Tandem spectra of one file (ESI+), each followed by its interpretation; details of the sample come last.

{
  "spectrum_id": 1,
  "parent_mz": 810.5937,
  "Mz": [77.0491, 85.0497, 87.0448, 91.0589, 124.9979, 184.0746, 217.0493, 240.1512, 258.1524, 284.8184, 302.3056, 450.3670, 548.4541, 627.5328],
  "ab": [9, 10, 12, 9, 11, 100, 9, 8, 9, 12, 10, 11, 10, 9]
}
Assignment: Low-mass fragments fit 87.0448 C4H7O2+. No confident formula. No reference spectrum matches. tR 580 s.

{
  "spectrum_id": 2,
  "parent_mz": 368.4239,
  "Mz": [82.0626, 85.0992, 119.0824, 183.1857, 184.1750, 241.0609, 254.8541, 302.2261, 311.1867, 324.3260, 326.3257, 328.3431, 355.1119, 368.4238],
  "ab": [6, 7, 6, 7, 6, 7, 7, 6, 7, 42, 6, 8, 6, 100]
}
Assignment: Tentative composition C25H54N+. A better scan would help confirm this. tR 594 s.

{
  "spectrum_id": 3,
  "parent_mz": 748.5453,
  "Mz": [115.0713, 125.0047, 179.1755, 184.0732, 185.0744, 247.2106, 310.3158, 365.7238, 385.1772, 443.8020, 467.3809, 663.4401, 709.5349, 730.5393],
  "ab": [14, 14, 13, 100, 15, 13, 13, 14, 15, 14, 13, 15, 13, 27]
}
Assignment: Tentatively the lipid PS O-34:1 (C40H78NO9P, [M+H]+). tR 579 s.

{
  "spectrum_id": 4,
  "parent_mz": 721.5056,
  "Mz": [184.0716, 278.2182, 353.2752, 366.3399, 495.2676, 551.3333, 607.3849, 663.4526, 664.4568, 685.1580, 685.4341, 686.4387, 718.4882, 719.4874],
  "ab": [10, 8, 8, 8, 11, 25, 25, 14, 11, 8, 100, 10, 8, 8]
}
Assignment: Tentative composition C44H70N2O4P+. Another ion of the same compound would help confirm this. Much of the strong signal is not assigned to this ion. tR 581 s.

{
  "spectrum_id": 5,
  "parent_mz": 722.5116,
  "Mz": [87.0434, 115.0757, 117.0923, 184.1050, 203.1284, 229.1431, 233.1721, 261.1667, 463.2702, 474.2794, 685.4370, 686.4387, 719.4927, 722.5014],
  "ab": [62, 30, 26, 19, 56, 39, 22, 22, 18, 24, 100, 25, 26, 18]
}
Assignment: Low-mass fragments fit 115.0757 C6H11O2+, 87.0434 C4H7O2+. No confident formula. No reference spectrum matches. tR 610 s.

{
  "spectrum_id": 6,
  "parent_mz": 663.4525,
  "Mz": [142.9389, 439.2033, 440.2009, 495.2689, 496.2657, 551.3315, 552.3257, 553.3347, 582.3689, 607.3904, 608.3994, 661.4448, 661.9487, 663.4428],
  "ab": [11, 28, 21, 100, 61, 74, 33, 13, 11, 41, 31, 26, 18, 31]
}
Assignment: [M+H]+ of C42H63O4P, probably Tris(2,4-di-tert-butylphenyl)phosphate, CC(C)(C)c1ccc(OP(=O)(Oc2ccc(C(C)(C)C)cc2C(C)(C)C)Oc2ccc(C(C)(C)C)cc2C(C)(C)C)c(C(C)(C)C)c1. tR 603 s.
Assigned peaks: 439.2033 = C26H32O4P+ | 495.2689 = C30H40O4P+ | 551.3315 = C34H48O4P+ | 607.3904 = C38H56O4P+ (C4H8 lost) | 608.3994 = C38H57O4P+•
Chance of each structure for C42H63O4P [M+H]+: Tris(2,4-di-tert-butylphenyl)phosphate, CC(C)(C)c1ccc(OP(=O)(Oc2ccc(C(C)(C)C)cc2C(C)(C)C)Oc2ccc(C(C)(C)C)cc2C(C)(C)C)c(C(C)(C)C)c1 0.78 | something else 0.22

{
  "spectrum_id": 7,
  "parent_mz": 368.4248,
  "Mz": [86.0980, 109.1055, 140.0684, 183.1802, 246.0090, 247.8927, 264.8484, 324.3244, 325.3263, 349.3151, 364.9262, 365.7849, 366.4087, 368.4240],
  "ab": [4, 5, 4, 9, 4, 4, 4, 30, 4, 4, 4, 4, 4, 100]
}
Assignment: Tentative composition C25H54N+. tR 656 s.

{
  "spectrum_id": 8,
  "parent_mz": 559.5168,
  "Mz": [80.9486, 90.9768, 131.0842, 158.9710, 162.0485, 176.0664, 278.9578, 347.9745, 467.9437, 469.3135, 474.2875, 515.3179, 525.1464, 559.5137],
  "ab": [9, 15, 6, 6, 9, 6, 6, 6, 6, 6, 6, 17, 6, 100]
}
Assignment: Tentative composition C34H68N2NaO2+. Another ion of the same compound would help confirm this. tR 671 s.

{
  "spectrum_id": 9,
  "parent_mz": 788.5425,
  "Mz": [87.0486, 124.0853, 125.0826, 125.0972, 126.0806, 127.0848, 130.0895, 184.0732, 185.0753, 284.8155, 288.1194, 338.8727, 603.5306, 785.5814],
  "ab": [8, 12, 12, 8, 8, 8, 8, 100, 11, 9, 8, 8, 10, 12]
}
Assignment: Tentatively the lipid PS 36:2 (C42H78NO10P, [M+H]+). tR 589 s.
Assigned peaks: 288.1194 = C9H23NO7P+

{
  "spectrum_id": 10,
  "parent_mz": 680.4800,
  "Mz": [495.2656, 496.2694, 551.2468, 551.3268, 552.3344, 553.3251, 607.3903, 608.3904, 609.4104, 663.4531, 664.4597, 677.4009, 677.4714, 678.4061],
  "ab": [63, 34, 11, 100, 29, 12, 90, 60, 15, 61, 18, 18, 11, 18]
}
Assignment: [M+NH4]+ of C42H63O4P, probably Tris(2,4-di-tert-butylphenyl)phosphate, CC(C)(C)c1ccc(OP(=O)(Oc2ccc(C(C)(C)C)cc2C(C)(C)C)Oc2ccc(C(C)(C)C)cc2C(C)(C)C)c(C(C)(C)C)c1. Likely class: Organic phosphoric acids and derivatives. tR 583 s.
Assigned peaks: 495.2656 = C30H40O4P+ | 551.3268 = C34H48O4P+ | 552.3344 = C34H49O4P+• | 607.3903 = C38H56O4P+ (C4H11N lost) | 663.4531 = C42H64O4P+ (NH3 lost) | 664.4597 = C42H65O4P+•
Chance of each structure for C42H63O4P [M+NH4]+: Tris(2,4-di-tert-butylphenyl)phosphate, CC(C)(C)c1ccc(OP(=O)(Oc2ccc(C(C)(C)C)cc2C(C)(C)C)Oc2ccc(C(C)(C)C)cc2C(C)(C)C)c(C(C)(C)C)c1 0.83 | something else 0.17

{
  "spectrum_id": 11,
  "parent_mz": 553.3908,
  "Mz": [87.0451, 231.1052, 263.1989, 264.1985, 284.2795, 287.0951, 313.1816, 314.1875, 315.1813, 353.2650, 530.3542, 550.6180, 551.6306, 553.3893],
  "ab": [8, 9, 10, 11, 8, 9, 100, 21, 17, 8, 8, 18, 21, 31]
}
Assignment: Tentative composition C30H58NaO5S+. A better scan would help confirm this. tR 659 s.
Assigned peaks: 231.1052 = C11H19O3S+ | 353.2650 = C19H38NaO4+ | 553.3893 = precursor
Chance of each structure for C30H58O5S [M+Na]+: Didodecyl 3,3'-sulphinylbispropionate, CCCCCCCCCCCCOC(=O)CC[S+]([O-])CCC(=O)OCCCCCCCCCCCC 0.20 | something else 0.80

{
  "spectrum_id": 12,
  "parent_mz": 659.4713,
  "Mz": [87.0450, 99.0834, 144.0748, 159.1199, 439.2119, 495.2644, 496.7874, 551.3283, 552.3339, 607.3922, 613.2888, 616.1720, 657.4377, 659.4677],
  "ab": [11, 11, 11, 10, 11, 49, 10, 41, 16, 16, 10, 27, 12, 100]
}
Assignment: Tentative composition C34H68NaO10+. Another ion of the same compound would help confirm this. Much of the strong signal is not assigned to this ion. tR 576 s.

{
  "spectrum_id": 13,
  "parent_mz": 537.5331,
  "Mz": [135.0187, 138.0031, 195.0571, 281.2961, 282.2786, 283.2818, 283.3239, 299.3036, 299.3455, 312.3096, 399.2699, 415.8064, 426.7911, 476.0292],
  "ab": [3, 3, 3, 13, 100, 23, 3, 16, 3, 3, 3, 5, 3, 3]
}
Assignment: Tentative composition C34H69N2O2+. A better scan would help confirm this. tR 642 s.
Assigned peaks: 281.2961 = C18H37N2+ | 282.2786 = C18H36NO+
Chance of each structure for C34H68N2O2 [M+H]+: N-[2-(hexadecanoylamino)ethyl]hexadecanamide, CCCCCCCCCCCCCCCC(=O)NCCNC(=O)CCCCCCCCCCCCCCC 0.27 | 2-hexyl-N-[2-(2-hexyldecanoylamino)ethyl]decanamide, CCCCCCCCC(CCCCCC)C(=O)NCCNC(=O)C(CCCCCC)CCCCCCCC 0.05 | something else 0.68

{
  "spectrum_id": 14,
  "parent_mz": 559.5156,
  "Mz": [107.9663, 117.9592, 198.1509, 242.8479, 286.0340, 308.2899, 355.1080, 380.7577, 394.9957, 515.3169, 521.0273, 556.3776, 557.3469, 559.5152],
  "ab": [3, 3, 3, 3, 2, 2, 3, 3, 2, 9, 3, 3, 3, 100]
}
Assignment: Tentative composition C34H68N2NaO2+. Another ion of the same compound would help confirm this. tR 640 s.

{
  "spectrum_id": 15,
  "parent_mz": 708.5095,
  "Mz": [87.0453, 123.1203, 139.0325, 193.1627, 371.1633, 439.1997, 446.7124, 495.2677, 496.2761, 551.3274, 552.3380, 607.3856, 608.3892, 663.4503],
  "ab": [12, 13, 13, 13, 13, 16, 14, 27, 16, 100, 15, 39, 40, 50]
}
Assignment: Tentative composition C49H67NNaO+. A better scan would help confirm this. tR 607 s.
Assigned peaks: 371.1633 = C26H22NNa+• | 495.2677 = C35H36NaO+ | 496.2761 = C35H37NaO+• | 551.3274 = C39H44NaO+ | 552.3380 = C39H45NaO+• | 608.3892 = C42H51NNaO+ | 663.4503 = C47H60NaO+ (C2H7N lost)

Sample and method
Sample origin: Mus musculus
MS platform: maXis
Preparation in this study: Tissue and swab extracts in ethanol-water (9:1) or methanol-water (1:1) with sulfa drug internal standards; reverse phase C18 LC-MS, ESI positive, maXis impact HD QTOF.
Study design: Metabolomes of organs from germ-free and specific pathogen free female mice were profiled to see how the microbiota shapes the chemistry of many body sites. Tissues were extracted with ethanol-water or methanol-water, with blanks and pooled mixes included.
Extract: ethanol-water (9:1)
Genotype: specific pathogen free
Health: healthy
Method: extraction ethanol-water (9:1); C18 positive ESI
Sex: female
Data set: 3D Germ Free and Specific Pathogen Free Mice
